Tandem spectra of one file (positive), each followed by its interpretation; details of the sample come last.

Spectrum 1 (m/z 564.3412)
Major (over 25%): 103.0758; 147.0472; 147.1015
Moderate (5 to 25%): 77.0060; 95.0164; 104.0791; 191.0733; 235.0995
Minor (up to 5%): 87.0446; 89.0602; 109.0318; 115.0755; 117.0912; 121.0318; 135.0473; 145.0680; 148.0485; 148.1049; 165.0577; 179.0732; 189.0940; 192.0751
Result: Best ion formula, uncertain: C24H54NO11S+. It comes off at 179 s.
Annotated peaks: 77.0060 C2H5OS+ | 95.0164 C2H7O2S+ | 103.0758 C5H11O2+ | 135.0473 C5H11O2S+ | 147.0472 C6H11O2S+ | 147.1015 C7H15O3+ | 191.0733 C8H15O3S+ | 235.0995 C10H19O4S+

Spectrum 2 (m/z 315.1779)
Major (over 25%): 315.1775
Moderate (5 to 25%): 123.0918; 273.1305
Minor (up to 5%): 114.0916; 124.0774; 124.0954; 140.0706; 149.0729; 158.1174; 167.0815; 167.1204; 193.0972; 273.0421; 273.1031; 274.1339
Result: The ion is C14H28NaO6+. Another ion of the same compound would help confirm this. It comes off at 184 s.

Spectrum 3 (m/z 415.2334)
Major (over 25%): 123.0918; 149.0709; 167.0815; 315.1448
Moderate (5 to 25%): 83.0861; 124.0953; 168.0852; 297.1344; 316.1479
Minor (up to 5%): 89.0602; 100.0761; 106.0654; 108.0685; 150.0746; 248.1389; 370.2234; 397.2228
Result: Best ion formula, uncertain: C22H31N4O4+. It comes off at 183 s.
Annotated peaks: 83.0861 C6H11+ | 123.0918 C7H11N2+ | 149.0709 C8H9N2O+ | 167.0815 C8H11N2O2+ | 297.1344 C16H17N4O2+ (loss of C6H14O2) | 315.1448 C16H19N4O3+ (loss of C6H12O) | 397.2228 C22H29N4O3+ (loss of H2O)

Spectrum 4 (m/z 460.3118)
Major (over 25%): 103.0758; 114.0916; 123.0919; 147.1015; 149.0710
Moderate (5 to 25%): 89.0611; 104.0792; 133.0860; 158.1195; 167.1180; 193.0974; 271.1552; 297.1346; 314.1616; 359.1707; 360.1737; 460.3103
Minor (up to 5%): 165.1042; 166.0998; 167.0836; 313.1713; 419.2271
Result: Best ion formula, uncertain: C20H46NO10+. It comes off at 178 s.
Annotated peaks: 89.0611 C4H9O2+ | 103.0758 C5H11O2+ | 133.0860 C6H13O3+ | 147.1015 C7H15O3+ | 460.3103 C20H46NO10+ precursor

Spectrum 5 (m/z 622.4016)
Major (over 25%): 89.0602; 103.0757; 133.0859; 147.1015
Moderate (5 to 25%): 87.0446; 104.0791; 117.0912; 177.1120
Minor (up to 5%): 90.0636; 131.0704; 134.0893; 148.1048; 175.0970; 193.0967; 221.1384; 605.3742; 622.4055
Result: [M+NH4]+ of C27H56O14; best candidate, uncertain: COCCOCCOCCOCCOCCOCCOCCOCCOCCOCCOCCOCCOCCO. It comes off at 176 s.
Annotated peaks: 87.0446 C4H7O2+ | 89.0602 C4H9O2+ | 103.0757 C5H11O2+ | 117.0912 C6H13O2+ | 131.0704 C6H11O3+ | 133.0859 C6H13O3+ | 147.1015 C7H15O3+ | 177.1120 C8H17O4+ | 605.3742 C27H57O14+ (loss of NH3) | 622.4055 C27H60NO14+ precursor
Candidates for C27H56O14 [M+NH4]+, with the chance of each: COCCOCCOCCOCCOCCOCCOCCOCCOCCOCCOCCOCCOCCO, p=0.65 | not listed, p=0.35

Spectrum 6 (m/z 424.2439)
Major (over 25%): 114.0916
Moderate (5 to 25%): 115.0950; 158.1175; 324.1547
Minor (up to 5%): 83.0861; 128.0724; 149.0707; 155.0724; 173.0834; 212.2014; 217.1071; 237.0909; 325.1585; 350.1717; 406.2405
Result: Best ion formula, uncertain: C21H34N3O6+. It comes off at 176 s.
Annotated peaks: 83.0861 C6H11+ | 114.0916 C6H12NO+ | 158.1175 C8H16NO2+ | 217.1071 C10H17O5+ | 324.1547 C15H22N3O5+ (loss of C6H12O)

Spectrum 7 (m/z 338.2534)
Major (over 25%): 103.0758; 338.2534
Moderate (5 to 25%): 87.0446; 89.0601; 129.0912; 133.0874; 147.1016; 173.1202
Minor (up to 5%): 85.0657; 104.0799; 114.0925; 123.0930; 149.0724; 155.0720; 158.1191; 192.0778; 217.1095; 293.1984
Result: Best ion formula, uncertain: C16H36NO6+. It comes off at 180 s.
Annotated peaks: 85.0657 C5H9O+ | 87.0446 C4H7O2+ | 89.0601 C4H9O2+ | 103.0758 C5H11O2+ | 129.0912 C7H13O2+ | 133.0874 C6H13O3+ | 147.1016 C7H15O3+ (loss of C9H21NO3) | 293.1984 C14H29O6+ (loss of C2H7N) | 338.2534 C16H36NO6+ precursor
Candidates for C16H32O6 [M+NH4]+, with the chance of each: C=CCOCCOCCOCCOCCOCCOC(C)C, p=0.13 | C=CCOCCOCCOCCOCCOCCOCCC (in silico), p=0.09 | not listed, p=0.78

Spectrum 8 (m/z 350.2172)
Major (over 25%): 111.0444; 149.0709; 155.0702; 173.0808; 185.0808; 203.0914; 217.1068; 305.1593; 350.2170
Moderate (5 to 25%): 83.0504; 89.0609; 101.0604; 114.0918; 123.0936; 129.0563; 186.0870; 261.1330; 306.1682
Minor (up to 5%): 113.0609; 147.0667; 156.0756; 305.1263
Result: Neutral losses: C2H7N to 305.1593. Tentative formulas, best first: C16H32NO7+ 0.65. If C16H32NO7+: peaks explained: 305.1593 C14H25O7+, 261.1330 C12H21O6+, 217.1068 C10H17O5+, 203.0914 C9H15O5+, 185.0808 C9H13O4+, 173.0808 C8H13O4+, 129.0563 C6H9O3+, 111.0444 C6H7O2+, 101.0604 C5H9O2+, 89.0609 C4H9O2+, 83.0504 C5H7O+. It comes off at 178 s.

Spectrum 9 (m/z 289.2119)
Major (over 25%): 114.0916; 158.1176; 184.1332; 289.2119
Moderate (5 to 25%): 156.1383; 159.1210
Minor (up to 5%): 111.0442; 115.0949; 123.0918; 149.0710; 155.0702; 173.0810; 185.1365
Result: Best ion formula, uncertain: C14H29N2O4+. It comes off at 177 s.
Annotated peaks: 114.0916 C6H12NO+ (loss of C8H17NO3) | 149.0710 C8H9N2O+ (loss of C6H20O3) | 156.1383 C9H18NO+ (loss of C5H11NO3) | 158.1176 C8H16NO2+ (loss of C6H13NO2) | 184.1332 C10H18NO2+ (loss of C4H11NO2) | 289.2119 C14H29N2O4+ precursor

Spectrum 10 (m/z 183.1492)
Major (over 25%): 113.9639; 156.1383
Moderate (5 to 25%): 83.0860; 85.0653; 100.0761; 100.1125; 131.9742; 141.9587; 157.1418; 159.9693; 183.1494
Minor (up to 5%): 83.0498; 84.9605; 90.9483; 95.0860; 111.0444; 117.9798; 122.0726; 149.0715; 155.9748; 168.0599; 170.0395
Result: C10H19N2O+; most likely C10H18N2O as [M+H]+. No structure assigned. It comes off at 182 s.
Annotated peaks: 83.0498 C5H7O+ (loss of C5H12N2) | 83.0860 C6H11+ (loss of C4H8N2O) | 85.0653 C5H9O+ (loss of C5H10N2) | 100.0761 C5H10NO+ (loss of C5H9N) | 100.1125 C6H14N+ (loss of C4H5NO) | 156.1383 C9H18NO+ (loss of HCN) | 183.1494 C10H19N2O+ precursor

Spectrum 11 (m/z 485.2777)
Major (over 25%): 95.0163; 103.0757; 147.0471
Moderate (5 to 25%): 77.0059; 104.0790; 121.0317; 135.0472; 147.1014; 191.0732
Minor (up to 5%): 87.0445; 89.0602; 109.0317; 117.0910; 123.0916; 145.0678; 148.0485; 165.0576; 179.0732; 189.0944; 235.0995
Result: Tentative formulas, best first: C22H45O9S+ 0.20. It comes off at 175 s.

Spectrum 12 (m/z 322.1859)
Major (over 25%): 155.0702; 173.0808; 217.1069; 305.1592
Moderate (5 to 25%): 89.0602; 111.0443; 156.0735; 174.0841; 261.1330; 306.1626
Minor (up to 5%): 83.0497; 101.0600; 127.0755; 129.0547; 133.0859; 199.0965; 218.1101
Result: [M+NH4]+ of C14H24O7; best candidate, uncertain: 1,4,7,10,13-pentaoxacyclononadecane-14,19-dione, O=C1CCCCC(=O)OCCOCCOCCOCCO1. It comes off at 179 s.
Annotated peaks: 83.0497 C5H7O+ | 89.0602 C4H9O2+ | 111.0443 C6H7O2+ | 129.0547 C6H9O3+ (loss of C8H19NO4) | 173.0808 C8H13O4+ (loss of C6H15NO3) | 217.1069 C10H17O5+ (loss of C4H11NO2) | 261.1330 C12H21O6+ (loss of C2H7NO) | 305.1592 C14H25O7+ (loss of NH3)
Candidates for C14H24O7 [M+NH4]+, with the chance of each: 1,4,7,10,13-pentaoxacyclononadecane-14,19-dione, O=C1CCCCC(=O)OCCOCCOCCOCCO1, p=0.52 | not listed, p=0.48

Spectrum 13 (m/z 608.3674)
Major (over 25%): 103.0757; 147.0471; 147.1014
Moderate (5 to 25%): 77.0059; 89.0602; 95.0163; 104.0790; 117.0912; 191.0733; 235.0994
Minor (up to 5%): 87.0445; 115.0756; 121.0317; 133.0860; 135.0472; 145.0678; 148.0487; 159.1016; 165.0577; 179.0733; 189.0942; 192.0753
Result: Best ion formula, uncertain: C26H58NO12S+. It comes off at 183 s.
Annotated peaks: 77.0059 C2H5OS+ | 89.0602 C4H9O2+ | 95.0163 C2H7O2S+ | 103.0757 C5H11O2+ | 117.0912 C6H13O2+ | 121.0317 C4H9O2S+ | 147.0471 C6H11O2S+ | 147.1014 C7H15O3+ | 191.0733 C8H15O3S+ | 235.0994 C10H19O4S+

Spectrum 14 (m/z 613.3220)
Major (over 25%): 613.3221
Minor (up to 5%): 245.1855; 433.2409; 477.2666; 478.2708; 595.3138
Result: Best ion formula, uncertain: C26H54NaO12S+. Another ion of the same compound would help confirm this. It comes off at 184 s.
Annotated peaks: 595.3138 C26H52NaO11S+ (loss of H2O) | 613.3221 C26H54NaO12S+ precursor

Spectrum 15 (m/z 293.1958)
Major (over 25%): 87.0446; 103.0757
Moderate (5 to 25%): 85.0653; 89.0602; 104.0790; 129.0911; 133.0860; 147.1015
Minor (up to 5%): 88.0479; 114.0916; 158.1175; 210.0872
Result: C14H29O6+; most likely C14H28O6 as [M+H]+. No structure assigned. It comes off at 180 s.
Annotated peaks: 85.0653 C5H9O+ | 87.0446 C4H7O2+ | 89.0602 C4H9O2+ | 103.0757 C5H11O2+ (loss of C9H18O4) | 129.0911 C7H13O2+ (loss of C7H16O4) | 133.0860 C6H13O3+ (loss of C8H16O3) | 147.1015 C7H15O3+ (loss of C7H14O3)
Candidates for C14H28O6 [M+H]+, with the chance of each: C=CCOCCOCCOCCOCCOCCOC, p=0.47 | 2,12-dimethyl-1,4,7,10,13,16-hexaoxacyclooctadecane, CC1COCCOCCOCC(C)OCCOCCO1, p=0.03 | not listed, p=0.50

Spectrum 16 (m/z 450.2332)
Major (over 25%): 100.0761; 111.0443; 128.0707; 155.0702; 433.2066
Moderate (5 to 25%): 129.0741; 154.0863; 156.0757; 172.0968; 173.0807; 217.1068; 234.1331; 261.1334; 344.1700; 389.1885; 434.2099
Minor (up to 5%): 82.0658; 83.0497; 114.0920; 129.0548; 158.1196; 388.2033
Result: Best ion formula, uncertain: C20H36NO10+. It comes off at 176 s.
Annotated peaks: 83.0497 C5H7O+ | 111.0443 C6H7O2+ | 154.0863 C8H12NO2+ | 172.0968 C8H14NO3+ | 173.0807 C8H13O4+ | 217.1068 C10H17O5+ | 234.1331 C10H20NO5+ | 261.1334 C12H21O6+ (loss of C8H15NO4) | 344.1700 C16H26NO7+ (loss of C4H10O3) | 433.2066 C20H33O10+ (loss of NH3)

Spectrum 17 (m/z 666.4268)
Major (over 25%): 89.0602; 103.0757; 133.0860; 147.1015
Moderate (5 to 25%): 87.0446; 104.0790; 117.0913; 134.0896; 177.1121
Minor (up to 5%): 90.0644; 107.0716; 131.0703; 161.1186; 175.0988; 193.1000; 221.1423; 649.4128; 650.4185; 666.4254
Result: Likely COCCOCCOCCOCCOCCOCCOCCOCCOCCOCCOCCOCCOCCOCCO (C29H60O15, [M+NH4]+). It comes off at 181 s.
Annotated peaks: 87.0446 C4H7O2+ | 89.0602 C4H9O2+ | 103.0757 C5H11O2+ from *CCOCCOC | 117.0913 C6H13O2+ | 131.0703 C6H11O3+ | 133.0860 C6H13O3+ | 147.1015 C7H15O3+ from *CCOCCOCCOC | 177.1121 C8H17O4+ | 666.4254 C29H64NO15+ precursor
Candidates for C29H60O15 [M+NH4]+, with the chance of each: COCCOCCOCCOCCOCCOCCOCCOCCOCCOCCOCCOCCOCCOCCO, p=0.72 | not listed, p=0.28

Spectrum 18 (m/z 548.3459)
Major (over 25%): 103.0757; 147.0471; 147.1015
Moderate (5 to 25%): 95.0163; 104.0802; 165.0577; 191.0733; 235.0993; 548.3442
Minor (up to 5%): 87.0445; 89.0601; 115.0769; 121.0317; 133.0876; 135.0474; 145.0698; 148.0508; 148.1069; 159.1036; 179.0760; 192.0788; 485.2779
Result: Best ion formula, uncertain: C24H54NO10S+. It comes off at 175 s.
Annotated peaks: 89.0601 C4H9O2+ | 95.0163 C2H7O2S+ | 103.0757 C5H11O2+ | 121.0317 C4H9O2S+ | 135.0474 C5H11O2S+ | 147.0471 C6H11O2S+ | 147.1015 C7H15O3+ | 165.0577 C6H13O3S+ | 191.0733 C8H15O3S+ | 235.0993 C10H19O4S+ | 485.2779 C22H45O9S+ (loss of C2H9NO) | 548.3442 C24H54NO10S+ precursor

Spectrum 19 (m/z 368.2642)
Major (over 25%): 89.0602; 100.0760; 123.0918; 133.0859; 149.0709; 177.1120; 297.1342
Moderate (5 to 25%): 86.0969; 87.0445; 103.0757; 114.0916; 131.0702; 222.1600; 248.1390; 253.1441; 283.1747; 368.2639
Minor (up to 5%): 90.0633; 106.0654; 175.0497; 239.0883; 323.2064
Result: Best ion formula, uncertain: C17H38NO7+. Another ion of the same compound would help confirm this. It comes off at 175 s.
Annotated peaks: 86.0969 C5H12N+ | 87.0445 C4H7O2+ | 89.0602 C4H9O2+ | 100.0760 C5H10NO+ | 103.0757 C5H11O2+ | 106.0654 C7H8N+ | 114.0916 C6H12NO+ | 131.0702 C6H11O3+ | 133.0859 C6H13O3+ | 177.1120 C8H17O4+ (loss of C9H21NO3) | 283.1747 C12H27O7+ (loss of C5H11N) | 323.2064 C15H31O7+ (loss of C2H7N) | 368.2639 C17H38NO7+ precursor

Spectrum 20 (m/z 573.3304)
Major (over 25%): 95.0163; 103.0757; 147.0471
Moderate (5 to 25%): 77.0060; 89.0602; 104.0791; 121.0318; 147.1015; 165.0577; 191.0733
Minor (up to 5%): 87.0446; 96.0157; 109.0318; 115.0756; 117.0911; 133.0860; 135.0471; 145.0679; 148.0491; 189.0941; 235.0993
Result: Small ions: 89.0602 C4H9O2+. Tentative formulas, best first: C26H53O11S+ 0.19. It comes off at 184 s.

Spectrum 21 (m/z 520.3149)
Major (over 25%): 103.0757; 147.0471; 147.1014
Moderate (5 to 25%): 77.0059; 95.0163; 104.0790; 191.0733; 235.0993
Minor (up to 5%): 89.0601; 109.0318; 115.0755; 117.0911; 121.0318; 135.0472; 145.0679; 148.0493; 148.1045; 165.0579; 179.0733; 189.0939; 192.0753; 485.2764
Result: Best ion formula, uncertain: C22H50NO10S+. It comes off at 174 s.
Annotated peaks: 77.0059 C2H5OS+ | 95.0163 C2H7O2S+ | 103.0757 C5H11O2+ | 135.0472 C5H11O2S+ | 147.0471 C6H11O2S+ | 147.1014 C7H15O3+ | 179.0733 C7H15O3S+ | 191.0733 C8H15O3S+ | 235.0993 C10H19O4S+

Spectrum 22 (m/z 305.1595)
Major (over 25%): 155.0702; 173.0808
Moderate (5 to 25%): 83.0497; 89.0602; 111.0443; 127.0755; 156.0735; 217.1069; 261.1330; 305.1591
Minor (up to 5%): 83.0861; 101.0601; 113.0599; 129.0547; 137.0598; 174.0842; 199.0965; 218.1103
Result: C14H25O7+; most likely C14H24O7 as [M+H]+. No structure assigned. It comes off at 179 s.
Annotated peaks: 83.0497 C5H7O+ | 89.0602 C4H9O2+ | 101.0601 C5H9O2+ | 111.0443 C6H7O2+ (loss of C8H18O5) | 127.0755 C7H11O2+ (loss of C7H14O5) | 129.0547 C6H9O3+ (loss of C8H16O4) | 173.0808 C8H13O4+ (loss of C6H12O3) | 217.1069 C10H17O5+ (loss of C4H8O2) | 261.1330 C12H21O6+ (loss of C2H4O) | 305.1591 C14H25O7+ precursor
Candidates, with the chance of each: 1,4,7,10,13-pentaoxacyclononadecane-14,19-dione, O=C1CCCCC(=O)OCCOCCOCCOCCO1 as [M+H]+, p=0.37 | bis[2-(2-hydroxyethoxy)ethyl] hexanedioate, O=C(CCCCC(=O)OCCOCCO)OCCOCCO as [M+H-H2O]+, p=0.08 | not listed, p=0.55

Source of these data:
Organism or sample type: Homo sapiens
MS platform: Q Exactive
Study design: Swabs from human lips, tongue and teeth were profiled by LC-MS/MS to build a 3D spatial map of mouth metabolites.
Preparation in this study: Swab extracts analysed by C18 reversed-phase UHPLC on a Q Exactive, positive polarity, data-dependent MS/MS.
Material: mouth swab
Method: C18 RP-UHPLC, Q Exactive, positive mode
Title: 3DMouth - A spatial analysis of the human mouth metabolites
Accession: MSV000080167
